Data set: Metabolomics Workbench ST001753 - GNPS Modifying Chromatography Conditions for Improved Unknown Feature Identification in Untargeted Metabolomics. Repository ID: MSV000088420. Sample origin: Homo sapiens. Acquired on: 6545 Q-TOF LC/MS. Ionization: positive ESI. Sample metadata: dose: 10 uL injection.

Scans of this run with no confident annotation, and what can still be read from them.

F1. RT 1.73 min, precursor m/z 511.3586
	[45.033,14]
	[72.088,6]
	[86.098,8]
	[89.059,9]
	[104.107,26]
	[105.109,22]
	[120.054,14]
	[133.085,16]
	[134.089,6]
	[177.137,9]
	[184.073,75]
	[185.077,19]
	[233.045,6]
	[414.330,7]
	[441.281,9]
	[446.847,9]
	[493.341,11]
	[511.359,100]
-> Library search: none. No formula scored well. Small ions: 104.107 C5H14NO+, 89.059 C4H9O2+, 45.033 C2H5O+. Often a marker: 104.107 (choline); isomers are possible.

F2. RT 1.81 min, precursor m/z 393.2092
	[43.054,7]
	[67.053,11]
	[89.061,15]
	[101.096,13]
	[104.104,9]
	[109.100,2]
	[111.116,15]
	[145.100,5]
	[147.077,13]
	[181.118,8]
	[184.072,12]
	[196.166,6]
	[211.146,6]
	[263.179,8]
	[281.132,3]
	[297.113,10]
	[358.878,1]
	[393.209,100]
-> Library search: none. No formula scored well. Small ions: 111.116 C8H15+, 43.054 C3H7+.

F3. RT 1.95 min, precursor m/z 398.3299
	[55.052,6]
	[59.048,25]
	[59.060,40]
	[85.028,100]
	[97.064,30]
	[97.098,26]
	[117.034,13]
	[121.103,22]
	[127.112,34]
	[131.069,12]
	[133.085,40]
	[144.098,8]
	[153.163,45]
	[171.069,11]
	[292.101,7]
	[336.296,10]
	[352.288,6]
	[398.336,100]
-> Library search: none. No formula scored well. Small ions: 153.163 C11H21+, 85.028 C4H5O2+, 59.060 C2H7N2+, 59.048 C3H7O+.

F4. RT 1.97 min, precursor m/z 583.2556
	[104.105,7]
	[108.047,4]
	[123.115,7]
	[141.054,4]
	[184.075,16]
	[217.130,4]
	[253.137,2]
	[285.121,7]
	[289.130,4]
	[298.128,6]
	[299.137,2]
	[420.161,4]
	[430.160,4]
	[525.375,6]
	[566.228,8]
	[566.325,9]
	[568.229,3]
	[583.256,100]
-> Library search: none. No formula scored well. Neutral losses: NH3 to 566.228.

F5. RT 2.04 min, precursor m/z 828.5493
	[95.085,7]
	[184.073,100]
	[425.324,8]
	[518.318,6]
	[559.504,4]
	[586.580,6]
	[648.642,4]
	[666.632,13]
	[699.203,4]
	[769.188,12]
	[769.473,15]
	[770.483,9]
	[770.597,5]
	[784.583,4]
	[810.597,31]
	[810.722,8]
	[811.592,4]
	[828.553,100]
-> Tentative composition C46H80NNaO8P+. This ion alone may not settle the call.

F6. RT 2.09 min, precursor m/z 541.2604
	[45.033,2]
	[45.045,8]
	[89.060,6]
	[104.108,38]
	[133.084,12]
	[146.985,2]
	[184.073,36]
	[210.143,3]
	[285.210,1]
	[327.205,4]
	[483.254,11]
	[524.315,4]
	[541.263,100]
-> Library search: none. No formula scored well. Small ions: 104.108 C5H14NO+, 89.060 C4H9O2+. Often a marker: 104.108 (choline), 89.060 (polyethylene glycol unit); isomers are possible.

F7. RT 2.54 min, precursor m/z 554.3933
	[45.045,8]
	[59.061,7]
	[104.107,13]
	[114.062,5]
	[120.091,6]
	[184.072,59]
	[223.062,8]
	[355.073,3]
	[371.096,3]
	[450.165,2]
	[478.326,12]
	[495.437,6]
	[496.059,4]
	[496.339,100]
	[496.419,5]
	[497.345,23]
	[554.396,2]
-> Tentative composition C26H57N3O7P+.

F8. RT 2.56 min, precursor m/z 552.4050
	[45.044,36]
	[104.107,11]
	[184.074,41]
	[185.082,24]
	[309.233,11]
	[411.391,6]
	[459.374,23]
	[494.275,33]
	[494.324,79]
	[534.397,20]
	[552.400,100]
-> Tentative composition C28H59NO7P+. Class: Glycerophospholipids.

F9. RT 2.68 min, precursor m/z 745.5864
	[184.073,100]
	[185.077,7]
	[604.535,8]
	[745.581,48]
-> Likely formula C41H81N2O7P ([M+H]+, ion C41H82N2O7P+).

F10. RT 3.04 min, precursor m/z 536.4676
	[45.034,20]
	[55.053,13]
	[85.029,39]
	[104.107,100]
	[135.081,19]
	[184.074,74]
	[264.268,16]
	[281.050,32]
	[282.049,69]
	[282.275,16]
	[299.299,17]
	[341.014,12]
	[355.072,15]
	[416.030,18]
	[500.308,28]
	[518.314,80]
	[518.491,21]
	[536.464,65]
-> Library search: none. No formula scored well. Small ions: 135.081 C9H11O+, 104.107 C5H14NO+, 85.029 C4H5O2+, 55.053 C4H7+, 45.034 C2H5O+. Often a marker: 104.107 (choline); isomers are possible.

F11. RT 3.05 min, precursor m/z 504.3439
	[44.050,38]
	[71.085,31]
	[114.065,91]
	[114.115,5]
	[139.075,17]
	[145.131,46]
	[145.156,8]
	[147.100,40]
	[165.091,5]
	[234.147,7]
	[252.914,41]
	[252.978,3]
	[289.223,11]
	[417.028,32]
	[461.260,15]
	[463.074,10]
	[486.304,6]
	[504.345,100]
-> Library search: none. No formula scored well. Small ions: 114.065 C4H8N3O+, 71.085 C5H11+, 44.050 C2H6N+.

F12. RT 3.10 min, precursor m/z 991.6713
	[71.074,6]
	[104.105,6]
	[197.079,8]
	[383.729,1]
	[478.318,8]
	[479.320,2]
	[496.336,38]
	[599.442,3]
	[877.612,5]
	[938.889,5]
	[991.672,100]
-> Tentatively the lipid LPC 16:0 (C24H50NO7P, [2M+H]+). This ion alone may not settle the call.

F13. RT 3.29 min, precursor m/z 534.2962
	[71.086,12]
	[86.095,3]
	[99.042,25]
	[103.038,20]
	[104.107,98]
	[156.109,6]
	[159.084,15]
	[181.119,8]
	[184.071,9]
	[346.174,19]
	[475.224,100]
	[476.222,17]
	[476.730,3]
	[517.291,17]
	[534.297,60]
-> Likely formula C24H50NO7P ([M+K]+, ion C24H50KNO7P+). Class: Glycerophospholipids.

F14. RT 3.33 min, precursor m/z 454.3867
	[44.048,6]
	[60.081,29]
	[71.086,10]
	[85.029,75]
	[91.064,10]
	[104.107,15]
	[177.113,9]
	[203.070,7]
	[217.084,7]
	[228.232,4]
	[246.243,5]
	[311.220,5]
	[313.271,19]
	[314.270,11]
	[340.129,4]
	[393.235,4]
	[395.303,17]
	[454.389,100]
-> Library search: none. Tentative formulas, best first: C27H52NO4+ 0.35. Small ions: 104.107 C5H14NO+, 85.029 C4H5O2+, 71.086 C5H11+, 60.081 C3H10N+, 44.048 C2H6N+. Often a marker: 104.107 (choline), 85.029 (the acylcarnitine marker); isomers are possible.

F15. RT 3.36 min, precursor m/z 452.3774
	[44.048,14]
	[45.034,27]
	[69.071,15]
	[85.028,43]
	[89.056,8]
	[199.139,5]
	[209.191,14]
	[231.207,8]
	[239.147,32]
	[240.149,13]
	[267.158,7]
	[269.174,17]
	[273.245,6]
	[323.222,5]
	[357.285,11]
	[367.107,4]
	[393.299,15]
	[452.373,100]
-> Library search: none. No formula scored well. Small ions: 85.028 C4H5O2+, 69.071 C5H9+, 45.034 C2H5O+.

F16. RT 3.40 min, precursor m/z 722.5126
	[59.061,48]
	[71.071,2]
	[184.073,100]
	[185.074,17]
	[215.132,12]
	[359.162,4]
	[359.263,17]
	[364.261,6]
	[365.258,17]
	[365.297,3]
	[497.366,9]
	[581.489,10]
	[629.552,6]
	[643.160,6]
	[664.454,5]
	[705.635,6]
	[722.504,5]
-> Tentative composition C41H73NO7P+. Class: Glycerophospholipids.

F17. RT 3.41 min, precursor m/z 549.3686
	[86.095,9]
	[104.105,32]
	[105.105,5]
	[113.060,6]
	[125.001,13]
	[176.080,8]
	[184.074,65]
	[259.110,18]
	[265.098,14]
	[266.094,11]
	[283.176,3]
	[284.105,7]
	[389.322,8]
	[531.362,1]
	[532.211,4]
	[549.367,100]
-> Probably LPC 19:3, C27H50NO7P, as [M+NH4]+.

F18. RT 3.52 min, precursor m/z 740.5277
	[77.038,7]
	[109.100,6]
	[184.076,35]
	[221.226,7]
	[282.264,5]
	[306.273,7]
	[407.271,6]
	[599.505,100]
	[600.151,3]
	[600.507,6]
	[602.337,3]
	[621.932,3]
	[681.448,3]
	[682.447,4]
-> Tentative composition C41H75NO8P+. Class: Glycerophospholipids.

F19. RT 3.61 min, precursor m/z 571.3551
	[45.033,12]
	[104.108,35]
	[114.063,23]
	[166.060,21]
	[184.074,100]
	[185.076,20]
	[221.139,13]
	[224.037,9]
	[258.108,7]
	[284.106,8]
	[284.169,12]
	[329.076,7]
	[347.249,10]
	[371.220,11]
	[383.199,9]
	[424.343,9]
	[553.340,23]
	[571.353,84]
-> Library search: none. No formula scored well. Small ions: 104.108 C5H14NO+, 45.033 C2H5O+. Often a marker: 104.108 (choline); isomers are possible.

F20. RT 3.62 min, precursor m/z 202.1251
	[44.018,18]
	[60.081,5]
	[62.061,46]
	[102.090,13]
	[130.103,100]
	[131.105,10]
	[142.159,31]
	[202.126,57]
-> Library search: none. No formula scored well. Small ions: 142.159 C9H20N+, 62.061 C2H8NO+, 60.081 C3H10N+.

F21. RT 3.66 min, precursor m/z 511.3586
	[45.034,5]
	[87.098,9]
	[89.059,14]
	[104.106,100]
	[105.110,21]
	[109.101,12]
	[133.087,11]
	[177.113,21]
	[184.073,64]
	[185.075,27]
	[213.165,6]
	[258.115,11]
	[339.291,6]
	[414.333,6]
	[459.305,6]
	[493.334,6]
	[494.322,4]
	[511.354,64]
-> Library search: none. No formula scored well. Small ions: 109.101 C8H13+, 104.106 C5H14NO+, 89.059 C4H9O2+. Often a marker: 104.106 (choline); isomers are possible.

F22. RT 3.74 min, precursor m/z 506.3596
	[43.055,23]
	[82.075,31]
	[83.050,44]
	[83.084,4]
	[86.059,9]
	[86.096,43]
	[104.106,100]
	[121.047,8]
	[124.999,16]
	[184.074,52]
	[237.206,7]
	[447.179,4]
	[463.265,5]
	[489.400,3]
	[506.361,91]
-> Probably LPC O-18:2, C26H52NO6P, as [M+H]+.

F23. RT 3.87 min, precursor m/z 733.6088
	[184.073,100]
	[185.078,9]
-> Tentative composition C41H84N2O6P+. Class: Sphingolipids. What was isolated is the M+2 isotope of that ion.

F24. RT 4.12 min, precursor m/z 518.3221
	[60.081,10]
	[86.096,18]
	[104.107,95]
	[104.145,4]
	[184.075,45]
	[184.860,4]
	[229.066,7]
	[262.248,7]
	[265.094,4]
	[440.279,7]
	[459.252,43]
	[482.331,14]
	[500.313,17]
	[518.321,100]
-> Probably LPC 16:0, C24H50NO7P, as [M+Na]+. This ion alone may not settle the call.

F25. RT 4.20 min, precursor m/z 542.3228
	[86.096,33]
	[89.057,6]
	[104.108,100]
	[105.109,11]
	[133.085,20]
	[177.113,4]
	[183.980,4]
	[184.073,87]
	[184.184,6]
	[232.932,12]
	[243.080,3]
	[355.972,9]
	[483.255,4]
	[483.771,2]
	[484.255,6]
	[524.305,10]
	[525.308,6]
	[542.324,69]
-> Probably LPC 20:5, C28H48NO7P, as [M+H]+.
